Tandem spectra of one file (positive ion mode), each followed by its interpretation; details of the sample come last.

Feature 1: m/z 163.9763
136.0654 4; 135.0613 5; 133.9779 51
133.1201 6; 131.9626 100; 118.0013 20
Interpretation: Likely inorganic or metal-containing ion. This scan alone may not settle the call. Estimated probability 0.75. Elutes at 1177 s.

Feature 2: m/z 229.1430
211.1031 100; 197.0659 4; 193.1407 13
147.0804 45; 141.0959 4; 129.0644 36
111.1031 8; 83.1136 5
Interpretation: Tentative composition C12H21O4+. This scan alone may not settle the call. Some main peaks are unassigned, so the spectrum may be mixed. Elutes at 1181 s.

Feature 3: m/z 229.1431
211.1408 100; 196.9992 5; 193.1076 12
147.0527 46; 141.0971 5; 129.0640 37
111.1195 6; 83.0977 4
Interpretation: Tentative composition C12H21O4+. This scan alone may not settle the call. Some main peaks are unassigned, so the spectrum may be mixed. Elutes at 1176 s.

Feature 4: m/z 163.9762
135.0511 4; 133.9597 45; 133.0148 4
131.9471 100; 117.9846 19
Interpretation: Likely inorganic or metal-containing ion. This scan alone may not settle the call. Estimated probability 0.71. Elutes at 1179 s.

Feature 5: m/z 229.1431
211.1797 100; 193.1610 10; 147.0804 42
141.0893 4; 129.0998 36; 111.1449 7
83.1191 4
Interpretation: Tentative composition C12H21O4+. This scan alone may not settle the call. Some main peaks are unassigned, so the spectrum may be mixed. Elutes at 1180 s.

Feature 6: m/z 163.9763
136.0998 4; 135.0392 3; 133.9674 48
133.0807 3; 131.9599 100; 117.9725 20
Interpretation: Likely inorganic or metal-containing ion. This scan alone may not settle the call. Estimated probability 0.70. Elutes at 1174 s.

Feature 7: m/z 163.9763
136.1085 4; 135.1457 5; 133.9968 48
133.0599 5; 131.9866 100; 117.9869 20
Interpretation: Reads as nickel adduct ion (NiC7H6O+). This scan alone may not settle the call. Estimated probability 0.70. Elutes at 1178 s.

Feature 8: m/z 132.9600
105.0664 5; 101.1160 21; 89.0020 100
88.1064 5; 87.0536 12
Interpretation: Likely inorganic or metal-containing ion. This scan alone may not settle the call. Estimated probability 0.78. Elutes at 1178 s.

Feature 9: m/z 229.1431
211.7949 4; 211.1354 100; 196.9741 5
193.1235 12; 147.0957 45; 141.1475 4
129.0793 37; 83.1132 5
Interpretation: Tentative composition C12H21O4+. This scan alone may not settle the call. Elutes at 1178 s.

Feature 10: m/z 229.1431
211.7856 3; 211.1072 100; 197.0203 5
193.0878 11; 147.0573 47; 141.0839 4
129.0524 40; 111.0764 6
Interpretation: The ion is C12H21O4+. This scan alone may not settle the call. Some main peaks are unassigned, so the spectrum may be mixed. Elutes at 1177 s.

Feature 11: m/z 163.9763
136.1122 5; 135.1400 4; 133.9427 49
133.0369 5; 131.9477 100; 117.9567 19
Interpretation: Likely inorganic or metal-containing ion. This scan alone may not settle the call. Estimated probability 0.75. Elutes at 1180 s.

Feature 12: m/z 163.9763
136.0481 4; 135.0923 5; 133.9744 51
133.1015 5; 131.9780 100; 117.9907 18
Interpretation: Likely inorganic or metal-containing ion. This scan alone may not settle the call. Estimated probability 0.76. Elutes at 1176 s.

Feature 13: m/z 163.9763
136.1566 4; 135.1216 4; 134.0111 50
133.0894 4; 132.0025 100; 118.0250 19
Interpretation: Likely inorganic or metal-containing ion. This scan alone may not settle the call. Estimated probability 0.75. Elutes at 1175 s.

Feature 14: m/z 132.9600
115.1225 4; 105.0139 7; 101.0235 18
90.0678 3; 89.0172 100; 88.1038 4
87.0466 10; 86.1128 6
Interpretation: Likely inorganic or metal-containing ion. This scan alone may not settle the call. Estimated probability 0.78. Elutes at 1176 s.

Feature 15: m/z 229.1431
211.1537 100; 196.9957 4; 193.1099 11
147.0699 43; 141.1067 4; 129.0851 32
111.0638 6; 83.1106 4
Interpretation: The ion is C12H21O4+. This scan alone may not settle the call. Some main peaks are unassigned, so the spectrum may be mixed. Elutes at 1175 s.

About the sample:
Mass spectrometer: LTQ Orbitrap Velos (Thermo Scientific)
Preparation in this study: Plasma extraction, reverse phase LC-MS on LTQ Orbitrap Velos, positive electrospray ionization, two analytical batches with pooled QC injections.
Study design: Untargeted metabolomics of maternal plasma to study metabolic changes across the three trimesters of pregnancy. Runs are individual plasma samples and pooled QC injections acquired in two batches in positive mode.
Run type: pooled QC
Data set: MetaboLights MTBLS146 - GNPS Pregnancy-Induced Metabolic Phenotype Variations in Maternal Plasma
